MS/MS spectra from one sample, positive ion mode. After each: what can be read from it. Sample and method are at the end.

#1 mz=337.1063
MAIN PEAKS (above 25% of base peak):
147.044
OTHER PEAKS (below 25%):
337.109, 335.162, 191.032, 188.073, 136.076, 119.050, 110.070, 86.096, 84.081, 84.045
Tentative composition C20H17O5+. Estimated probability 0.77. Observed at 1.6 min.
Peaks:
119.050: C8H7O+
147.044: C9H7O2+
337.109: precursor
Structure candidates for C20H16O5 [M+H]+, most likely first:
O=C(C=Cc1ccc(O)cc1)CC(=O)C=Cc1ccc2c(c1)OCO2: 20%
O=C(C=Cc1ccc(O)cc1)CC(=O)C=Cc1ccccc1C(=O)O: 4%
O=C(C=Cc1ccc(O)cc1)CC(=O)C=Cc1cccc(C(=O)O)c1: 4%
something else: 72%

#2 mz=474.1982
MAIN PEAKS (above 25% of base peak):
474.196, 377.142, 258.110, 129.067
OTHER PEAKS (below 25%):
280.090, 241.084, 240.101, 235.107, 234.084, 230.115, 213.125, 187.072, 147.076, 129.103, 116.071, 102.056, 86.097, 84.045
Ion C20H29N5NaO7+, likely [M+Na]+ of C20H29N5O7; structure open. Another ion of the same compound would help confirm this. Estimated probability 0.85. Observed at 1.5 min.
Peaks:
84.045: C4H6NO+
86.097: C5H12N+
102.056: C4H8NO2+
116.071: C5H10NO2+
129.103: C6H13N2O+
147.076: C5H11N2O3+
474.196: precursor

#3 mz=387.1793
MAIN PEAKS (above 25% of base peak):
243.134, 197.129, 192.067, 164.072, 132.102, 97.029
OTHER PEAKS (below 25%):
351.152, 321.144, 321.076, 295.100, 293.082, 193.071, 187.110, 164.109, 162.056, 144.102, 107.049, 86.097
Tentative composition C17H27N2O8+. Estimated probability 0.64. Observed at 1.7 min.
Peaks:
86.097: C5H12N+
97.029: C5H5O2+
107.049: C7H7O+
132.102: C6H14NO2+
144.102: C7H14NO2+
162.056: C9H8NO2+
192.067: C10H10NO3+
197.129: C10H17N2O2+
243.134: C11H19N2O4+
321.144: C16H21N2O5+
351.152: C17H23N2O6+

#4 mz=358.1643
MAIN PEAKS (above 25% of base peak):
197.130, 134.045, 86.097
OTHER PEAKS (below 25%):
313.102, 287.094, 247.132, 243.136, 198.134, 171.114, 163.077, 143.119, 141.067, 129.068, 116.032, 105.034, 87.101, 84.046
Ion C15H24N3O7+, likely [M+H]+ of C15H23N3O7; structure open. Estimated probability 0.81. Observed at 1.9 min.
Peaks:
84.046: C4H6NO+
86.097: C5H12N+
105.034: C7H5O+
134.045: C4H8NO4+
141.067: C6H9N2O2+
143.119: C7H15N2O+
163.077: C10H11O2+
171.114: C8H15N2O2+
197.130: C10H17N2O2+
313.102: C13H17N2O7+

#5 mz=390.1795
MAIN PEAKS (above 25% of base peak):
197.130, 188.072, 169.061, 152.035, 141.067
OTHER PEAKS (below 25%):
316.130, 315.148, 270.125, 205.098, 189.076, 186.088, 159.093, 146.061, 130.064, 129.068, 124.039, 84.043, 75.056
Neutral losses: C2H5NO2 to 315.148. Small ions: 75.056 C2H7N2O+. Observed at 1.7 min.

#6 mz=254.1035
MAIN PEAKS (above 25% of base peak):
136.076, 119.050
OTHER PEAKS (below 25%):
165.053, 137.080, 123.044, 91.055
[M+H]+ of C12H15NO5; best candidate, uncertain: N-Lactoyl-tyrosine (N-Lac-Tyr), CC(O)C(=O)NC(Cc1ccc(O)cc1)C(=O)O. Estimated probability 0.67. Observed at 1.7 min.
Peaks:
91.055: C7H7+
119.050: C8H7O+
123.044: C7H7O2+
136.076: C8H10NO+
Structure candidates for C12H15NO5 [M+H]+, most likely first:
N-Lactoyl-tyrosine (N-Lac-Tyr), CC(O)C(=O)NC(Cc1ccc(O)cc1)C(=O)O: 67%
something else: 33%

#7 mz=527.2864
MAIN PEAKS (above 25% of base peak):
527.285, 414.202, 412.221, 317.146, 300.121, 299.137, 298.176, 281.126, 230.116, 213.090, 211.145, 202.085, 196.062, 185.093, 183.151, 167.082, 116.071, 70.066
Ranked ion formulas (unconfirmed): C28H39N4O6+ (score 0.51, explains 100%). If right, neutral C28H38N4O6, [M+H]+. Assuming C28H39N4O6+: peaks explained: 414.202 C22H28N3O5+, 412.221 C23H30N3O4+, 317.146 C12H21N4O6+, 298.176 C14H24N3O4+, 211.145 C11H19N2O2+, 202.085 C12H12NO2+, 196.062 C9H10NO4+, 185.093 C8H13N2O3+, 183.151 C10H19N2O+, 167.082 C8H11N2O2+, 116.071 C5H10NO2+, 70.066 C4H8N+. Observed at 2.0 min.

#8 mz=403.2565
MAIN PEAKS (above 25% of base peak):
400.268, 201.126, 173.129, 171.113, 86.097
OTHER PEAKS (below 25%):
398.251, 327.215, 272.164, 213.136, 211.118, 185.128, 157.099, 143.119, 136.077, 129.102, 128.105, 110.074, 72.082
Small ions: 143.119 C7H15N2O+, 86.097 C5H12N+, 72.082 C4H10N+. Observed at 1.9 min.

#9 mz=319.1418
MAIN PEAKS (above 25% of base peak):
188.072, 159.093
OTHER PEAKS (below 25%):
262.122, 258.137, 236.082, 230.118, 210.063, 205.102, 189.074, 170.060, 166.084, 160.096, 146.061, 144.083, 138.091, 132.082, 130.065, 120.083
Tentative composition C15H19N4O4+. This spectrum alone may not be enough to confirm it. Estimated probability 0.56. Observed at 1.8 min.
Peaks:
130.065: C9H8N+
132.082: C9H10N+
138.091: C8H12NO+
146.061: C9H8NO+
159.093: C10H11N2+
166.084: C4H12N3O4+
170.060: C11H8NO+
188.072: C11H10NO2+
230.118: C14H16NO2+
236.082: C14H10N3O+

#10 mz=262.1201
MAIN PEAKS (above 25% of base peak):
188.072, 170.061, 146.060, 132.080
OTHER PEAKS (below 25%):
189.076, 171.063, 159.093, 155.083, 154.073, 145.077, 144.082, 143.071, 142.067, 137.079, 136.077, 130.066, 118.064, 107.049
[M+H]+ of C13H15N3O3; a weak lead is Glycyl-tryptophan, NCC(=O)NC(Cc1c[nH]c2ccccc12)C(=O)O or something close to it. Class: Carboxylic acids and derivatives. Estimated probability 0.69. Observed at 1.6 min.
Peaks:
107.049: C7H7O+
118.064: C8H8N+
130.066: C9H8N+
132.080: C9H10N+
136.077: C8H10NO+
142.067: C10H8N+
144.082: C10H10N+
145.077: C9H9N2+
146.060: C9H8NO+
170.061: C11H8NO+
188.072: C11H10NO2+
Structure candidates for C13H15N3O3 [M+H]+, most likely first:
Glycyl-tryptophan, NCC(=O)NC(Cc1c[nH]c2ccccc12)C(=O)O: 69%
something else: 31%

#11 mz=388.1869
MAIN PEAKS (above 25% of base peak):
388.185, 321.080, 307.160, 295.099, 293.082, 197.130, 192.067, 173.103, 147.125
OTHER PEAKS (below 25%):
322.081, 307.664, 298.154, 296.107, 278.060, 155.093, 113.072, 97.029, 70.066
Small ions: 147.125 C5H15N4O+, 113.072 C5H9N2O+, 70.066 C4H8N+. Observed at 1.6 min.

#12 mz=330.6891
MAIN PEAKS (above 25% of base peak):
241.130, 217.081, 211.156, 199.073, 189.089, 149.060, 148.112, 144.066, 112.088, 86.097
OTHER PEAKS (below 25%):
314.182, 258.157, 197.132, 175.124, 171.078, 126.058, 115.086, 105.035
Small ions: 115.086 C5H11N2O+, 86.097 C5H12N+. Observed at 1.5 min.

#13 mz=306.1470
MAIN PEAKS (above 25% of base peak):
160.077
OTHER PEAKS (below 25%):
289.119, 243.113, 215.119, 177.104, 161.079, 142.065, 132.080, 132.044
[M+H]+ of C15H19N3O4; best candidate, uncertain: NC(CCC(=O)NCCc1c[nH]c2ccc(O)cc12)C(=O)O. Class: Carboxylic acids and derivatives. Estimated probability 0.53. Observed at 1.5 min.
Peaks:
132.044: C8H6NO+
132.080: C9H10N+
142.065: C10H8N+
160.077: C10H10NO+
177.104: C10H13N2O+
215.119: C13H15N2O+
243.113: C14H15N2O2+
289.119: C15H17N2O4+
Structure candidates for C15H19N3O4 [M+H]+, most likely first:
NC(CCC(=O)NCCc1c[nH]c2ccc(O)cc12)C(=O)O: 53%
NC(=O)CCC(NCCc1c[nH]c2ccc(O)cc12)C(=O)O: 9%
something else: 38%

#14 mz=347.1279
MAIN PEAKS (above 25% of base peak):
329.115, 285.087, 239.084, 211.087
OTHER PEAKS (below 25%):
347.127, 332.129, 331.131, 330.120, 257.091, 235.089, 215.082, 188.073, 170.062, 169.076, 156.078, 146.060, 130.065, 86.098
Ion C17H19N2O6+, likely [M+H]+ of C17H18N2O6; structure open. Estimated probability 0.84. Observed at 1.9 min.
Peaks:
86.098: C5H12N+
130.065: C9H8N+
146.060: C9H8NO+
169.076: C11H9N2+
211.087: C13H11N2O+
215.082: C12H11N2O2+
235.089: C15H11N2O+
239.084: C14H11N2O2+
257.091: C14H13N2O3+
285.087: C15H13N2O4+
329.115: C17H17N2O5+
347.127: precursor

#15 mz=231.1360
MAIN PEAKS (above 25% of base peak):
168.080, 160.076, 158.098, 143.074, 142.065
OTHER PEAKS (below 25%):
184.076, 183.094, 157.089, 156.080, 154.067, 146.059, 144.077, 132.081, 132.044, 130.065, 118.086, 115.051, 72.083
Unassigned. Observed at 1.9 min.

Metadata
Source given for the study: food metagenome
Instrument: maXis
Method: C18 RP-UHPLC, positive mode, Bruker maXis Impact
Beverage category: wheat beer
Material: berliner weisse beer
Extract: ethanol extraction
Data set: GFOP beverage
